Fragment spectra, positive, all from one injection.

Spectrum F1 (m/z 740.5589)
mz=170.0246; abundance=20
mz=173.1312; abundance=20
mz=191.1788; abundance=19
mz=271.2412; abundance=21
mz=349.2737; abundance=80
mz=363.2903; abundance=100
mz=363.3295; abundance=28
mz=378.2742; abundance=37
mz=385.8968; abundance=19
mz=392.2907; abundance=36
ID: Ion formula probably C42H79NO7P+. Likely class: Glycerophospholipids.

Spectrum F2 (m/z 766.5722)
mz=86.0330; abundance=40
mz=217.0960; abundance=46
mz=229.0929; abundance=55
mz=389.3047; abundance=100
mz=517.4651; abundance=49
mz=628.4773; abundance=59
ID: Ion formula probably C44H81NO7P+.

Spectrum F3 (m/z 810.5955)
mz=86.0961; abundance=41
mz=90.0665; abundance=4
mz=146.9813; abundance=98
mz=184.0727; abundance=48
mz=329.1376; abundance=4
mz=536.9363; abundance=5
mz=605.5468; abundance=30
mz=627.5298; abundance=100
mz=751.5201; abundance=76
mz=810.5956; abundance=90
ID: Precursor loses C3H9N to 751.5201. Ion formula probably C44H86NNaO8P+. This scan alone may not settle the call.

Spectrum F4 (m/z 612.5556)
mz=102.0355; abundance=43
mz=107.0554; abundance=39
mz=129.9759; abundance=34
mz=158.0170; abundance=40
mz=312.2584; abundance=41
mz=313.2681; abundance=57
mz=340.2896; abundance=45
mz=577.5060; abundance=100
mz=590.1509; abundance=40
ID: Ion formula probably C37H74NO5+. Much of the strong signal is not assigned to this ion.

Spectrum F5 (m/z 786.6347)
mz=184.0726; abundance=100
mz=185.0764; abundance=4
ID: Ion formula probably C45H89NO7P+.

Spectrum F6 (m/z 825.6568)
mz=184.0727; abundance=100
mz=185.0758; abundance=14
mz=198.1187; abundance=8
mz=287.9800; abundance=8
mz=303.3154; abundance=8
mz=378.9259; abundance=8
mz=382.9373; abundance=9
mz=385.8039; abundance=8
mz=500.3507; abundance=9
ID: Probably PC O-40:4, C48H90NO7P, as [M+H]+. The selected precursor is its M+1 isotope peak.

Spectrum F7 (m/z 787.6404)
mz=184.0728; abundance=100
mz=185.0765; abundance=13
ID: Ion formula probably C45H89NO7P+.

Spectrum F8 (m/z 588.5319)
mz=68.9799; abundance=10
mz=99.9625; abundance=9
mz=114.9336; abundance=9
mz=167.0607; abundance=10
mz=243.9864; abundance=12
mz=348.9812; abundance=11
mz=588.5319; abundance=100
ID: Composition C36H71NNaO3+; not identified further. Another ion of the same compound would help confirm this.

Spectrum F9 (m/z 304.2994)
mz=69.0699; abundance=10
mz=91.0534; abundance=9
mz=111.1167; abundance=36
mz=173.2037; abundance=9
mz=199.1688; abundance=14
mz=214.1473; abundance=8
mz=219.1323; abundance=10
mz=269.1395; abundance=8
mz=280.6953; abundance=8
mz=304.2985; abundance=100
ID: Composition C21H38N+; not identified further.

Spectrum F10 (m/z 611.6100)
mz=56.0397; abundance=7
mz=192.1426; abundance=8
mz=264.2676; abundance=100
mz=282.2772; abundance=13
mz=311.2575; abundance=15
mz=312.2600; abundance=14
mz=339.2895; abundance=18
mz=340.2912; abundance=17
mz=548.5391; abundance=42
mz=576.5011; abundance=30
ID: Formula candidates: C38H79N2O3+ (51% of fragment height).

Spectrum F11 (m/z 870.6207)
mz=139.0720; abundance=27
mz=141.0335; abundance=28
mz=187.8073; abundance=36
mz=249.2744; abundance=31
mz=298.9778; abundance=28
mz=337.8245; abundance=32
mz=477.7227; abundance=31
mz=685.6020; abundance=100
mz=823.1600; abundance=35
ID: Ion formula probably C48H89NO10P+. Much of the strong signal is not assigned to this ion.

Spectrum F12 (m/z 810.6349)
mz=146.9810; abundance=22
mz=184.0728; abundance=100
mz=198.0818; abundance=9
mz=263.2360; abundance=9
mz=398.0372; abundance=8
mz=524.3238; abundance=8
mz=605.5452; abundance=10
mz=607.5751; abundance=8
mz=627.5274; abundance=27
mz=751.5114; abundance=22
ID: Assigned ions: 605.5452 C39H73O4+, 263.2360 C18H31O+, 184.0728 C5H15NO4P+. Ion formula probably C47H89NO7P+.

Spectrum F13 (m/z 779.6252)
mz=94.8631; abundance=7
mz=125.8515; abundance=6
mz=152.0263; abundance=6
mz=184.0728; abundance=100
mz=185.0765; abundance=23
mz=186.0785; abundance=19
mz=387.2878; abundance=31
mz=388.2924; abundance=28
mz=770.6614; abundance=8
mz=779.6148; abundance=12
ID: Ion formula probably C42H88N2O8P+.

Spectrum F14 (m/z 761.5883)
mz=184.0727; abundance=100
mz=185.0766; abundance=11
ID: Probably PC 34:1, C42H82NO8P, as [M+H]+. The selected precursor is its M+1 isotope peak.

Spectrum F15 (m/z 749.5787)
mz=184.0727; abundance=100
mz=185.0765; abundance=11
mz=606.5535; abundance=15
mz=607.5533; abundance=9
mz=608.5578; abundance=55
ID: Precursor loses C2H8NO4P to 608.5578. Formula candidates: C40H82N2O8P+ (86% of fragment height). If right, neutral C40H81N2O8P, [M+H]+.

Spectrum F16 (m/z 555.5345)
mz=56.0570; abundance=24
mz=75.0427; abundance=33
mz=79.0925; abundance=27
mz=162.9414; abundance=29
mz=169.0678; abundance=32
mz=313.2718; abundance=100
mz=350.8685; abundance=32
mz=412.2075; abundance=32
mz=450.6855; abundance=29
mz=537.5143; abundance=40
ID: Ion formula probably C35H71O4+. Much of the strong signal is not assigned to this ion.

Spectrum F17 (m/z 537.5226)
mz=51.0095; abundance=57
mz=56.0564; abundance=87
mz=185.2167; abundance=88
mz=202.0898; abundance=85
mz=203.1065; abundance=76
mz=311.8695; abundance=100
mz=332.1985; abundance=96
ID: Ion formula probably C35H69O3+. Another ion of the same compound would help confirm this. Much of the strong signal is not assigned to this ion.

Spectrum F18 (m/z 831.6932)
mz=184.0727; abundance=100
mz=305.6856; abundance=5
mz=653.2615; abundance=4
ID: Likely formula C47H95N2O7P ([M+H]+, ion C47H96N2O7P+).

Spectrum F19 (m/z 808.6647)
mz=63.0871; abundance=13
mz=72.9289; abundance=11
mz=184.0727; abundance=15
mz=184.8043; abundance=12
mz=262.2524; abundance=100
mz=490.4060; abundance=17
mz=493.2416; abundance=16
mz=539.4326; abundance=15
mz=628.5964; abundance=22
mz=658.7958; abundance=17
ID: Probably HexCer 42:3;O2, C48H89NO8, as [M+H]+.

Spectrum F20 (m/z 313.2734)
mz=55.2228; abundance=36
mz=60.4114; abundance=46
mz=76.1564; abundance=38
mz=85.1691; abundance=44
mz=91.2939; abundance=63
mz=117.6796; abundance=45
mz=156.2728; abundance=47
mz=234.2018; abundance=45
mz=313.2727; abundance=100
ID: Ion formula probably C19H37O3+. May be an in-source fragment. Much of the strong signal is not assigned to this ion.

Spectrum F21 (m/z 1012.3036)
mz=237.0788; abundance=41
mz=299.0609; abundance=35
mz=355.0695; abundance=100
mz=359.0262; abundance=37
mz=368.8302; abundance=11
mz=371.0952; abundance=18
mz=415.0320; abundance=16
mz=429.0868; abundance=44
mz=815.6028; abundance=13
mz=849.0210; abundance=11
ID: Reads as siloxane background ion.

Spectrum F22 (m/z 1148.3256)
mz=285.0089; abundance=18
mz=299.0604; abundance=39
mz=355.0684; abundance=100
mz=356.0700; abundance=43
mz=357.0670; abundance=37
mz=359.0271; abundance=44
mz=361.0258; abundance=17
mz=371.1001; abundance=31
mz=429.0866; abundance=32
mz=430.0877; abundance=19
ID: Reads as siloxane background ion.

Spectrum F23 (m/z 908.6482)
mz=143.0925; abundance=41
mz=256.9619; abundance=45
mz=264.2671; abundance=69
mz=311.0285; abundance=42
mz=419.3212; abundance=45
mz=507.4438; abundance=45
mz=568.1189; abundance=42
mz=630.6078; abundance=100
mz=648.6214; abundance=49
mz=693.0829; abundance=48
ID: Probably SHexCer 42:1;O3, C48H93NO12S, as [M+H]+.

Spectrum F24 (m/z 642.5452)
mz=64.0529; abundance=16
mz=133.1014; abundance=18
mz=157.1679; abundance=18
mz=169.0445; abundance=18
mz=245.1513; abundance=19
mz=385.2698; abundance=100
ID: Ion formula probably C41H72NO4+. Much of the strong signal is not assigned to this ion.

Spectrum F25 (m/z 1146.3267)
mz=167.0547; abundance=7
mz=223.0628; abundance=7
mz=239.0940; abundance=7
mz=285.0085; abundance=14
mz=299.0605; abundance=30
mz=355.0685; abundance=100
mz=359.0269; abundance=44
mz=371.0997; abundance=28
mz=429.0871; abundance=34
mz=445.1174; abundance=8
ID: Reads as siloxane background ion.

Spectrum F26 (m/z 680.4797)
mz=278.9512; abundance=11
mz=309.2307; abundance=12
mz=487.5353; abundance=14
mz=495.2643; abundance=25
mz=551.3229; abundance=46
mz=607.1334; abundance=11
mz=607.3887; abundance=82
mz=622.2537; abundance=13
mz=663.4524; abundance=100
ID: Precursor loses NH3 to 663.4524. Ion formula probably C42H67NO4P+. This spectrum alone may not be enough to confirm it.
Candidates for C42H63O4P [M+NH4]+, with the chance of each: Tris(2,4-di-tert-butylphenyl)phosphate, CC(C)(C)c1ccc(OP(=O)(Oc2ccc(C(C)(C)C)cc2C(C)(C)C)Oc2ccc(C(C)(C)C)cc2C(C)(C)C)c(C(C)(C)C)c1, p=0.43; something else, p=0.57

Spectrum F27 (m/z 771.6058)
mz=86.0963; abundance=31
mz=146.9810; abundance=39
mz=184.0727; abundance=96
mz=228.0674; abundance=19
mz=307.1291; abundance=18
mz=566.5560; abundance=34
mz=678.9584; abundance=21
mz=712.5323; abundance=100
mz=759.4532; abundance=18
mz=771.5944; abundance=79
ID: Precursor loses C3H9N to 712.5323.

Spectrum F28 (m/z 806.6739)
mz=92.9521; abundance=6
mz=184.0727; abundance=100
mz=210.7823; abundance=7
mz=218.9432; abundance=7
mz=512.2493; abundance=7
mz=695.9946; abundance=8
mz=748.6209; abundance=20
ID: Fragment formulas: 748.6209 C42H87NO7P+, 184.0727 C5H15NO4P+. Probably SM 39:1;O3, C44H89N2O7P, as [M+NH4]+.

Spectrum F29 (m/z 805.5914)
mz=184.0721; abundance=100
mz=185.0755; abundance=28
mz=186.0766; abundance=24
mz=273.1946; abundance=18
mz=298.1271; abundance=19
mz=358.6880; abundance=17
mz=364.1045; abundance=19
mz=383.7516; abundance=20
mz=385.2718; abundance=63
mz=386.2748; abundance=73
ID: Composition C47H83NO7P+; not identified further. The selected precursor is its M+1 isotope peak.

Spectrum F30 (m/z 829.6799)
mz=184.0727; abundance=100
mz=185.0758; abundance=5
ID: Ion formula probably C47H94N2O7P+.

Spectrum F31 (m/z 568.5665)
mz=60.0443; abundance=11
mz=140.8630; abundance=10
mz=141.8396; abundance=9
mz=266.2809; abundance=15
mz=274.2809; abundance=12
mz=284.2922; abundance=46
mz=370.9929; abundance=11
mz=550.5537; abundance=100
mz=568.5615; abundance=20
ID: Precursor loses H2O to 550.5537.

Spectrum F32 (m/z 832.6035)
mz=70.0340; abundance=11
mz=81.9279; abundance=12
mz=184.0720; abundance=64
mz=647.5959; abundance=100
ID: Fragment formulas: 647.5959 C42H79O4+, 184.0720 C5H15NO4P+. Probably PS 39:1, C45H86NO10P, as [M+H]+.

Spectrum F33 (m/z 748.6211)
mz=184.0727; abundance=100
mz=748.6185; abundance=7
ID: Probably PC O-34:0, C42H86NO7P, as [M+H]+.

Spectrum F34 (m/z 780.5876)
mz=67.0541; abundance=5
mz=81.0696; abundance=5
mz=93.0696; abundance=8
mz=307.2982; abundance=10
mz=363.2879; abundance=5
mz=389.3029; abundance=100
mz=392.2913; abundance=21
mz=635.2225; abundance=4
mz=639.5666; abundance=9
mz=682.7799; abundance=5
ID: Fragments: 639.5666 C43H75O3+, 392.2913 C20H43NO4P+, 389.3029 C25H41O3+, 307.2982 C21H39O+, 93.0696 C7H9+, 81.0696 C6H9+. Probably PE O-40:5, C45H82NO7P, as [M+H]+.

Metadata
Organism or sample type: Homo sapiens
Instrument: Thermo Q Exactive Orbitrap
Strain: CWR22res
Genotype: empty vector control
Material: prostate cancer cells
Extract: butanol-methanol 1:1
Sample: chromatography: Reversed phase; Acquity CSH C18 (100 x 2.1mm, 1.7um); condition: CWR22res_EV
Project: THEM6-mediated lipid remodelling sustains stress resistance in cancer (Part 3)
Accession: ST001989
